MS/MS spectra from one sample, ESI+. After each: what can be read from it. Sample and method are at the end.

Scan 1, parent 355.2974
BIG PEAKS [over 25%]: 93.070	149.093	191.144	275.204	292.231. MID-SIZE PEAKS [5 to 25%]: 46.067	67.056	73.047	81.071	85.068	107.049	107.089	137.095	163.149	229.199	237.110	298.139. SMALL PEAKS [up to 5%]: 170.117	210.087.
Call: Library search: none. No confident formula. By mass alone: 163.149 C12H19+, 93.070 C7H9+, 81.071 C6H9+. Eluted at 5.6 min.

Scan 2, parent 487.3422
BIG PEAKS [over 25%]: 441.332 [C29H45O3+ loss of CH2O2]. MID-SIZE PEAKS [5 to 25%]: 111.081 [C7H11O+]	131.087 [C10H11+]	135.115	145.101 [C11H13+]	157.103	159.116 [C12H15+]	187.149 [C14H19+]	199.151	205.152	283.206 [C20H27O+]	301.213	423.315	441.362	444.110	469.290.
Call: Ion formula probably C30H47O5+. Confidence 0.81. Eluted at 5.6 min.

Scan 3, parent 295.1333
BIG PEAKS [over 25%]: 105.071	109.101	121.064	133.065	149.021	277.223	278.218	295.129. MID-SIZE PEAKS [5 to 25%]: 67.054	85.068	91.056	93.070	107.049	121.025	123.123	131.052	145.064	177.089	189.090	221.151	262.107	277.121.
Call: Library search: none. No confident formula. Losses from the precursor: H2O to 277.121. By mass alone: 109.101 C8H13+, 67.054 C5H7+. Eluted at 5.6 min.

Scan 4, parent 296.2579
BIG PEAKS [over 25%]: 57.072	67.055 [C5H7+]	81.072	83.088	91.054 [C7H7+]	93.070 [C7H9+]	95.086 [C7H11+]	127.111 [C8H15O+ loss of C10H19NO]	135.116 [C10H15+ loss of C8H19NO2]	149.132 [C11H17+ loss of C7H17NO2]	233.226 [C17H29+ loss of CH5NO2]	261.223 [C18H29O+ loss of H2O + NH3]	279.239	296.258 [C18H34NO2+ (precursor)]. MID-SIZE PEAKS [5 to 25%]: 79.055 [C6H7+]	107.084 [C8H11+ loss of C10H23NO2]	109.106	119.084 [C9H11+ loss of C9H23NO2]	121.102 [C9H13+ loss of C9H21NO2]	131.085 [C10H11+ loss of C8H23NO2]	139.075 [C8H11O2+ loss of C10H23N]	169.120.
Call: Composition C18H34NO2+; not identified further. Confidence 1.00. Eluted at 5.6 min.

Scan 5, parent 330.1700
BIG PEAKS [over 25%]: 91.055 [C7H7+]	105.071 [C8H9+]	107.049 [C7H7O+]	121.064 [C8H9O+]	133.065 [C9H9O+ loss of C10H15NO3]	163.075 [C10H11O2+ loss of C9H13NO2]	189.090 [C12H13O2+ loss of C7H11NO2]. MID-SIZE PEAKS [5 to 25%]: 79.055 [C6H7+]	93.070 [C7H9+]	98.985	103.054 [C8H7+]	115.055 [C9H7+]	117.069 [C9H9+]	131.049 [C9H7O+ loss of C10H17NO3]	131.086 [C10H11+ loss of C9H13NO4]	145.064 [C10H9O+ loss of C9H15NO3]	147.080 [C10H11O+ loss of C9H13NO3]	159.081 [C11H11O+ loss of C8H13NO3]	171.080 [C12H11O+ loss of C7H13NO3]	177.092 [C11H13O2+ loss of C8H11NO2]	207.099	330.169 [C19H24NO4+ (precursor)].
Call: Tentatively c1cc(OCC2CO2)ccc1Cc1ccc(OCC2CO2)cc1 or a related isomer (C19H20O4, [M+NH4]+). Confidence 0.56. Eluted at 5.6 min.
Structure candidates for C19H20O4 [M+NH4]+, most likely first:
  30% c1cc(OCC2CO2)ccc1Cc1ccc(OCC2CO2)cc1
  12% c1ccc(OCC2CO2)c(Cc2ccccc2OCC2CO2)c1
  7% c1ccc(OCC2CO2)c(Cc2ccc(OCC3CO3)cc2)c1
  51% not listed

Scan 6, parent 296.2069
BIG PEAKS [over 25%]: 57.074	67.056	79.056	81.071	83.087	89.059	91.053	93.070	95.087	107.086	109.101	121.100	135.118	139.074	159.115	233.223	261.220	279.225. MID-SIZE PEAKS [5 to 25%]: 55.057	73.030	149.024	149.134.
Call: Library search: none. No confident formula. By mass alone: 135.118 C10H15+, 107.086 C8H11+, 95.087 C7H11+, 93.070 C7H9+, 89.059 C4H9O2+, 81.071 C6H9+, 79.056 C6H7+, 73.030 C3H5O2+. Eluted at 5.6 min.

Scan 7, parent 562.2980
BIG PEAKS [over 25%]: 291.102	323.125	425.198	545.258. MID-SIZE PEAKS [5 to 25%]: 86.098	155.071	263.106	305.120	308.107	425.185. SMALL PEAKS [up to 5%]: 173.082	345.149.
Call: Ion formula probably C30H44NO9+. Eluted at 5.7 min.

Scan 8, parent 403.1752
BIG PEAKS [over 25%]: 119.049 [C8H7O+]	265.109 [C14H17O5+ loss of C8H10O2]. MID-SIZE PEAKS [5 to 25%]: 91.057	107.082	129.051	147.066 [C6H11O4+]	171.141. SMALL PEAKS [up to 5%]: 57.074	83.052	99.080 [C6H11O+].
Call: Ion C22H27O7+, likely [M+H]+ of C22H26O7; structure open. Likely class: Benzene and substituted derivatives. A better scan would help confirm this. Confidence 0.90. Eluted at 5.7 min.
Structure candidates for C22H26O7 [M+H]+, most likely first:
  5% Cc1ccc(C2OC3COC(c4ccc(CO)cc4)OC3C(C(O)CO)O2)cc1 (in silico)
  3% Cc1ccc(C2OCC3OC(c4ccc(CO)cc4)OC(C(O)CO)C3O2)cc1 (in silico)
  3% Cc1ccc(C(=O)OCC(O)C(O)C(O)C2COC(c3ccc(C)cc3)O2)cc1 (in silico)
  89% not listed

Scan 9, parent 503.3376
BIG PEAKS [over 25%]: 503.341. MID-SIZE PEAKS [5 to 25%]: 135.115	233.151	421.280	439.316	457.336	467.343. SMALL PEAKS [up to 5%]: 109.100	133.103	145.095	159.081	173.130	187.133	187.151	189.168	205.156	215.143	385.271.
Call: Ion formula probably C30H47O6+. Eluted at 5.7 min.

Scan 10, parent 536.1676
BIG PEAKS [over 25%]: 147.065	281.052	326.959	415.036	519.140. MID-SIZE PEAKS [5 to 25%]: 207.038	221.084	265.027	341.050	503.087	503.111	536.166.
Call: Likely siloxane background ion. Confidence 0.95. Eluted at 5.7 min.

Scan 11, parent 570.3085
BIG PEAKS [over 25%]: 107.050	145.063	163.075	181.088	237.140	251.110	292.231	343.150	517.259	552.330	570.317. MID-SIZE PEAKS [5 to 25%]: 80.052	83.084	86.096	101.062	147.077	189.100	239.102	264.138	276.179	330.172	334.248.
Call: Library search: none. No confident formula. By mass alone: 86.096 C5H12N+, 83.084 C6H11+. Eluted at 5.7 min.

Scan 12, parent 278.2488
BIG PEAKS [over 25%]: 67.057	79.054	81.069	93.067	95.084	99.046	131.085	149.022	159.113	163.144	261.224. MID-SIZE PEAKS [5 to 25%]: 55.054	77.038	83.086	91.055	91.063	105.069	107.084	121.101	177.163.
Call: Ion formula probably C18H32NO+. Eluted at 5.7 min.

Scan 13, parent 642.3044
BIG PEAKS [over 25%]: 294.240	330.173 [C19H24NO4+]	642.310 [C38H44NO8+ (precursor)]. MID-SIZE PEAKS [5 to 25%]: 107.050 [C7H7O+]	107.091	133.061	133.072	150.094	159.082	163.077 [C10H11O2+]	171.081 [C12H11O+]	277.217 [C18H29O2+]	295.225 [C18H31O3+]	295.240 [C22H31+]	312.253 [C18H34NO3+]	313.242	331.168 [C23H23O2+].
Call: Ion C38H44NO8+, likely [2M+NH4]+ of C19H20O4; structure open. Another ion of the same compound would help confirm this. Confidence 0.74. Eluted at 5.7 min.

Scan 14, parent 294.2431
BIG PEAKS [over 25%]: 69.071 [C5H9+]	79.055 [C6H7+]	91.055 [C7H7+]	93.071 [C7H9+]	95.085 [C7H11+ loss of C11H21NO2]	125.097 [C8H13O+ loss of C10H19NO]	165.127 [C11H17O+ loss of C7H15NO]	277.212. MID-SIZE PEAKS [5 to 25%]: 53.042	55.056	67.055 [C5H7+]	81.072	95.051	97.096	105.070 [C8H9+ loss of C10H23NO2]	107.087 [C8H11+ loss of C10H21NO2]	111.078	123.082	131.087 [C10H11+ loss of C8H21NO2]	137.095 [C9H13O+ loss of C9H19NO]	147.120	151.109.
Call: Composition C18H32NO2+; not identified further. Confidence 0.99. Eluted at 5.7 min.

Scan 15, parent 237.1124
BIG PEAKS [over 25%]: 77.039 [C6H5+ loss of C7H12O4]	135.045 [C8H7O2+ loss of C5H10O2]	149.022 [C8H5O3+ loss of C5H12O]	163.037. MID-SIZE PEAKS [5 to 25%]: 79.052	92.027	93.030	93.040	93.073	105.032 [C7H5O+ loss of C6H12O3]	105.068	107.045	121.027	121.101 [C9H13+ loss of C4H4O4]	133.027	133.033.
Call: Composition C13H17O4+; not identified further. A better scan would help confirm this. Confidence 0.92. Eluted at 5.7 min.

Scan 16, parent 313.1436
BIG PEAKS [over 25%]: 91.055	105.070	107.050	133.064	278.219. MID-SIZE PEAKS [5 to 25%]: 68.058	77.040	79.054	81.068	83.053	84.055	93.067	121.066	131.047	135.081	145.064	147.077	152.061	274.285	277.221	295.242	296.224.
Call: Ion C19H21O4+, likely [M+H]+ of C19H20O4; structure open. Much of the strong signal is not assigned to this ion. Eluted at 5.7 min.

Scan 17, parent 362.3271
BIG PEAKS [over 25%]: 300.290 [C18H38NO2+ loss of C2H6O2]	362.327 [C20H44NO4+ (precursor)]. MID-SIZE PEAKS [5 to 25%]: 146.118 [C7H16NO2+]	256.264 [C16H34NO+ loss of C4H10O3]. SMALL PEAKS [up to 5%]: 70.067	88.077 [C4H10NO+]	132.102 [C6H14NO2+]	212.236 [C14H30N+ loss of C6H14O4]	344.314 [C20H42NO3+ loss of H2O].
Call: Tentatively CCCCCCCCCCCCN(CCOCCO)CCOCCO or a related isomer (C20H43NO4, [M+H]+). Confidence 0.55. Eluted at 5.7 min.
Structure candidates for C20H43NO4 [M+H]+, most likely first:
  55% CCCCCCCCCCCCN(CCOCCO)CCOCCO
  45% not listed

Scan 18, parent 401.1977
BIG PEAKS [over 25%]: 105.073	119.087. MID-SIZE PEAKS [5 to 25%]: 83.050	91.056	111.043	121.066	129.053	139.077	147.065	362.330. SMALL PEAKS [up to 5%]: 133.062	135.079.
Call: Composition C23H29O6+; not identified further. A better scan would help confirm this. Much of the strong signal is not assigned to this ion. Eluted at 5.7 min.

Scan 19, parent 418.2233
BIG PEAKS [over 25%]: 105.071 [C8H9+]	119.086 [C9H11+]	121.064 [C8H9O+]	135.080 [C9H11O+]	401.192 [C23H29O6+ loss of NH3]. MID-SIZE PEAKS [5 to 25%]: 69.035 [C4H5O+]	79.054 [C6H7+]	85.026	87.044 [C4H7O2+]	91.055 [C7H7+]	93.070 [C7H9+]	101.060 [C5H9O2+]	107.085 [C8H11+]	111.043 [C6H7O2+]	119.051	129.054 [C6H9O3+]	147.064 [C6H11O4+]	183.105	201.109	281.142	401.234. SMALL PEAKS [up to 5%]: 83.052.
Call: Ion C23H32NO6+, likely [M+NH4]+ of C23H28O6; structure open. Confidence 0.85. Eluted at 5.7 min.
Structure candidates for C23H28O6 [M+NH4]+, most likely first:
  9% Cc1ccc(C2OCC3OC(c4ccc(C)c(C)c4)OC(C(O)CO)C3O2)cc1
  6% CCc1ccc(C2OC3COC(c4ccc(C)cc4)OC3C(C(O)CO)O2)cc1
  4% Cc1ccc(C2OC3COC(c4ccc(C)c(C)c4)OC3C(C(O)CO)O2)cc1
  3% CCc1ccc(C2OCC3OC(c4ccc(C)cc4)OC(C(O)CO)C3O2)cc1
  78% not listed

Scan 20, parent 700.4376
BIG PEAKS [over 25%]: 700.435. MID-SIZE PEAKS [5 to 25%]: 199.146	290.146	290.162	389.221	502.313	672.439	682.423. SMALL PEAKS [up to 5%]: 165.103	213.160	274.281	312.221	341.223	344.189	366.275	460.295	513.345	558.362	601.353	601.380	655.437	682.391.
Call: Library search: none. Candidate ion formulas, none certain: C35H62N3O11+ (score 0.16, explains 91%). Losses from the precursor: H2O to 682.423, CO to 672.439. Eluted at 5.8 min.

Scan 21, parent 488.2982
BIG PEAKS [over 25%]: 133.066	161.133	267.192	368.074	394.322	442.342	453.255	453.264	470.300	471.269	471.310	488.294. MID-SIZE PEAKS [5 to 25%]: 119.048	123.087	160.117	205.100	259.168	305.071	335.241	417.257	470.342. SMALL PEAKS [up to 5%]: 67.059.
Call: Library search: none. No confident formula. Losses from the precursor: NH3 to 471.269. By mass alone: 161.133 C12H17+. Eluted at 5.8 min.

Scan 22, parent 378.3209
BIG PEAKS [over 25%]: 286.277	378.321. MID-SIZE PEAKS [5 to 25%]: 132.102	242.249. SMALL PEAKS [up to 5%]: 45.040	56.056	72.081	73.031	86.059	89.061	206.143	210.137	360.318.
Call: Composition C20H44NO5+; not identified further. A better scan would help confirm this. Eluted at 5.9 min.

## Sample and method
Source given for the study: unidentified soil organisms
Mass spectrometer: TripleTOF 5600
Study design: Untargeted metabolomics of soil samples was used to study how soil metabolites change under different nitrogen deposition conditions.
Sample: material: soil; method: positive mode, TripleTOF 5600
Dataset: Nitrogen deposition soil samples
